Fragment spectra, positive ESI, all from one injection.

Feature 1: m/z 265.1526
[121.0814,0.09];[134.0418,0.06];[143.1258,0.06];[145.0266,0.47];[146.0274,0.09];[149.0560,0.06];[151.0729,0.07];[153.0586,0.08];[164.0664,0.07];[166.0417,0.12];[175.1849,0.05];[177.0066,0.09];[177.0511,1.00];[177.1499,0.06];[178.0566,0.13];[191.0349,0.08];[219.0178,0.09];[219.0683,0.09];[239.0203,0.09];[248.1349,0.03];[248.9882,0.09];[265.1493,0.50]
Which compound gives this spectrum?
Ion formula probably C14H21N2O3+. Much of the strong signal is not assigned to this ion. Elutes at 1.5 min.

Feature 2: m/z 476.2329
[87.0422,0.05] C4H7O2+;[89.0579,0.05] C4H9O2+;[97.0227,0.03];[103.0354,0.05];[119.0812,0.02];[121.0828,0.03];[131.0683,0.06] C6H11O3+;[133.0844,0.08] C6H13O3+;[175.0993,0.03];[177.0534,0.06] C10H9O3+;[178.0571,0.02];[235.1096,0.04];[238.1195,0.03];[243.0633,0.03];[251.1474,0.06] C11H23O6+;[263.1239,0.02];[269.1605,0.04];[297.1543,1.00];[298.1565,0.13];[299.1561,0.04];[474.2513,0.04];[476.2297,0.29] precursor
Annotation?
Ion formula probably C18H38NO13+. Elutes at 1.5 min.

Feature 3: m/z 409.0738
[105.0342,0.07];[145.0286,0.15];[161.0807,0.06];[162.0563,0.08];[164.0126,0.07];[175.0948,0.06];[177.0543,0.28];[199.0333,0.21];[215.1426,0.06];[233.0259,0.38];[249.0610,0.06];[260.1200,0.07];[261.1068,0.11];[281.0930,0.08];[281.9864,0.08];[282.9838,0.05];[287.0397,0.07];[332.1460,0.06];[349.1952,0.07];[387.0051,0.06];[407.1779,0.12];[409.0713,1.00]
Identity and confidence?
Ion formula probably C16H18NaO11+. Elutes at 1.4 min.

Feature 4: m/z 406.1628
[99.0781,0.07];[117.0318,0.04] C8H5O+;[130.0596,0.04];[145.0271,0.33] C9H5O2+;[145.0607,0.04];[149.0543,0.04];[156.0832,0.12];[162.0184,0.12];[174.0919,0.12];[177.0535,1.00] C10H9O3+;[178.0573,0.08];[179.0474,0.13] C13H7O+;[189.0416,0.04];[216.0668,0.09];[233.0238,0.06];[243.1665,0.04];[259.1080,0.86] C19H15O+;[260.1071,0.10];[261.1046,0.07];[331.1310,0.21] C22H19O3+ (loss of C2H5NO2);[388.1448,0.05];[406.1636,0.51] precursor
What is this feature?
Ion formula probably C24H24NO5+. This scan alone may not settle the call. Elutes at 1.5 min.

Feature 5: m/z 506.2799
[85.0257,0.02];[89.0605,0.12];[133.0850,0.15] C6H13O3+;[177.0524,0.02];[177.1107,0.03];[239.1445,0.03];[283.1732,0.02];[327.1989,1.00] C14H31O8+;[328.2052,0.12];[329.2050,0.04];[506.2802,0.30] precursor
What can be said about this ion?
C20H44NO13+; most likely C20H40O13 as [M+NH4]+. No structure assigned. Class: Organooxygen compounds. This scan alone may not settle the call. Elutes at 1.5 min.
Possible structures for C20H40O13 [M+NH4]+ (probability): OCCOCCOCCOCCOCCOCCOCCOC1OC(CO)C(O)C(O)C1O (in silico): 0.16; other: 0.84

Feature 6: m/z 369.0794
[109.1101,0.04];[117.0308,0.12];[121.1010,0.06] C9H13+;[135.1193,0.08];[145.0271,0.24] C9H5O2+;[145.0834,0.10];[151.1059,0.06];[152.1182,0.04];[171.1371,0.10];[173.0848,0.07];[177.0525,1.00] C10H9O3+;[178.0586,0.18];[191.0954,0.07];[192.1033,0.05];[197.0126,0.07];[209.1523,0.05];[233.0578,0.04];[239.0040,0.05];[245.0965,0.04];[263.1176,0.05];[267.0012,0.07];[276.0763,0.05]
Identity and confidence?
Ion formula probably C16H17O10+. This scan alone may not settle the call. Elutes at 1.5 min.

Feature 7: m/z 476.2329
[89.0607,0.04];[103.0386,0.11] C4H7O3+;[131.0721,0.04];[133.0873,0.07];[145.0360,0.03];[147.0641,0.04] C6H11O4+;[163.1006,0.06];[175.0975,0.06];[177.1124,0.13] C11H15NO+•;[186.0451,0.03];[195.1191,0.03];[235.1133,0.03];[251.1425,0.04];[252.1507,0.03];[269.1601,0.05];[277.1664,0.04];[297.1536,1.00] C12H25O8+;[298.1578,0.12];[299.1688,0.03];[319.1343,0.12];[459.2653,0.04];[476.2339,0.29] precursor
Best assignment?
Ion formula probably C18H38NO13+. Elutes at 1.4 min.
Possible structures for C18H34O13 [M+NH4]+ (probability): O=C(O)COCCOCCOCCOCCOCCOC1OC(CO)C(O)C(O)C1O (in silico): 0.12; other: 0.88

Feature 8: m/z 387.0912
[117.0313,0.02];[145.0272,0.25] C9H5O2+;[146.0321,0.03];[149.0594,0.06] C9H9O2+;[177.0535,1.00] C10H9O3+;[178.0553,0.11];[207.0598,0.02]
Which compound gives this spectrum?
[M+H]+ of C16H18O11; best candidate, uncertain: O-Feruloylgalactaric acid, COc1cc(C=CC(=O)OC(C(=O)O)C(O)C(O)C(O)C(=O)O)ccc1O. Elutes at 1.4 min.
Possible structures for C16H18O11 [M+H]+ (probability): O-Feruloylgalactaric acid, COc1cc(C=CC(=O)OC(C(=O)O)C(O)C(O)C(O)C(=O)O)ccc1O: 0.50; other: 0.50

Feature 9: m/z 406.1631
[76.0225,0.06];[130.0485,0.08] C5H8NO3+;[144.0130,0.06];[145.0273,0.27] C9H5O2+;[146.0289,0.06];[156.0834,0.08];[156.1023,0.10];[157.0661,0.06];[162.0199,0.26];[174.0908,0.15] C11H12NO+;[177.0533,1.00] C10H9O3+;[178.0593,0.09];[179.0525,0.12];[199.0340,0.05];[216.0723,0.05];[233.0237,0.09];[259.1101,0.75] C19H15O+;[260.1022,0.11] C15H16O4+•;[261.1166,0.05];[277.1150,0.10];[331.1351,0.16];[406.1647,0.81] precursor
What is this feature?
Ion formula probably C24H24NO5+. This scan alone may not settle the call. Elutes at 1.5 min.

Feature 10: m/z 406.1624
[76.0192,0.03];[99.0763,0.03];[105.0323,0.04] C7H5O+;[117.0329,0.09] C8H5O+;[127.0382,0.03];[145.0255,0.18];[145.0509,0.04];[149.0600,0.05];[156.0917,0.06];[162.0238,0.08];[174.0933,0.12];[177.0523,1.00] C10H9O3+;[178.0581,0.14];[179.0473,0.07] C13H7O+;[199.0370,0.03];[259.1089,0.42] C19H15O+;[260.1010,0.08];[277.1172,0.03];[286.1343,0.03];[308.1102,0.03];[331.1361,0.07];[406.1629,0.16] precursor
Best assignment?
Composition C24H24NO5+; not identified further. This scan alone may not settle the call. Elutes at 1.5 min.

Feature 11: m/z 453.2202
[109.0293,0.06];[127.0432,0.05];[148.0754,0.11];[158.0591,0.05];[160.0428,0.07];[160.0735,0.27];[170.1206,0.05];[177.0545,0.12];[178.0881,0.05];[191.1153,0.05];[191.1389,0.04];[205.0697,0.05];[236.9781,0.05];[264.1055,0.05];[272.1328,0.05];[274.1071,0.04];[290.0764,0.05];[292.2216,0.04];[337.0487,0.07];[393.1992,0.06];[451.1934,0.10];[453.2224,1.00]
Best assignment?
Losses from the precursor: C2H4O2 to 393.1992. Elutes at 1.5 min.

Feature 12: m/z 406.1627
[84.0410,0.05];[123.0814,0.04];[129.0665,0.04];[130.0669,0.03];[145.0274,0.23] C9H5O2+;[145.0600,0.04];[149.0565,0.06];[156.0804,0.05] C11H10N+;[162.0178,0.09];[174.0928,0.19];[177.0522,1.00] C10H9O3+;[178.0565,0.10];[179.0477,0.07] C13H7O+;[259.1104,0.76] C19H15O+;[260.1083,0.07];[261.1030,0.06];[266.0998,0.03];[277.1178,0.11];[313.1165,0.04];[331.1301,0.17] C22H19O3+ (loss of C2H5NO2);[389.1342,0.04];[406.1645,0.35] precursor
Best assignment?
Ion formula probably C24H24NO5+. This scan alone may not settle the call. Elutes at 1.5 min.

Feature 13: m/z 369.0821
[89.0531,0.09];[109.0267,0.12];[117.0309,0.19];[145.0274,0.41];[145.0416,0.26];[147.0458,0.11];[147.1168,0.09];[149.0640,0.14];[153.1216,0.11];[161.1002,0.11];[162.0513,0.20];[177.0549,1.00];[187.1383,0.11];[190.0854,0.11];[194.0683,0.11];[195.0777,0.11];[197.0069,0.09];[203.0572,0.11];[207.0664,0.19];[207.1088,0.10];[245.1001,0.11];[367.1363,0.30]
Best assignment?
Ion formula probably C16H17O10+. This scan alone may not settle the call. Elutes at 1.5 min.

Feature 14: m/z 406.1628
[76.0183,0.04];[130.9619,0.03];[145.0273,0.18] C9H5O2+;[145.0486,0.03];[156.0831,0.06];[162.0491,0.03];[174.0920,0.03];[175.0947,0.03];[177.0528,1.00] C10H9O3+;[178.0537,0.09];[179.0473,0.06] C13H7O+;[199.0336,0.04];[233.0137,0.03];[238.9998,0.03];[239.1209,0.03];[259.1084,0.54] C19H15O+;[259.1624,0.03];[260.1143,0.09];[261.1041,0.03];[277.1147,0.04];[349.1788,0.03];[406.1676,0.20]
What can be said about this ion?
Composition C24H24NO5+; not identified further. This scan alone may not settle the call. Elutes at 1.5 min.

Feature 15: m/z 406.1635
[84.0422,0.02];[94.0642,0.02];[97.0271,0.02];[117.0332,0.06] C8H5O+;[130.0746,0.02];[145.0255,0.12];[146.0292,0.04];[156.0804,0.03];[162.0250,0.04];[174.0960,0.05];[177.0536,1.00] C10H9O3+;[178.0585,0.09];[179.0496,0.03];[199.0397,0.03];[233.0252,0.07];[247.1351,0.04];[249.0794,0.03];[259.1109,0.23] C19H15O+;[260.1169,0.03];[313.1153,0.03];[331.1271,0.05];[406.1631,0.15] precursor
Annotation?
Composition C24H24NO5+; not identified further. This scan alone may not settle the call. Elutes at 1.4 min.

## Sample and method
Organism or sample type: Citrus sinensis
Instrument: maXis 4G
Sample metadata: material: leaf; extract: ethanol (100%)
Study: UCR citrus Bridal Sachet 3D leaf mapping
Keywords: citrus, orange, HLB, greening, leaf
MassIVE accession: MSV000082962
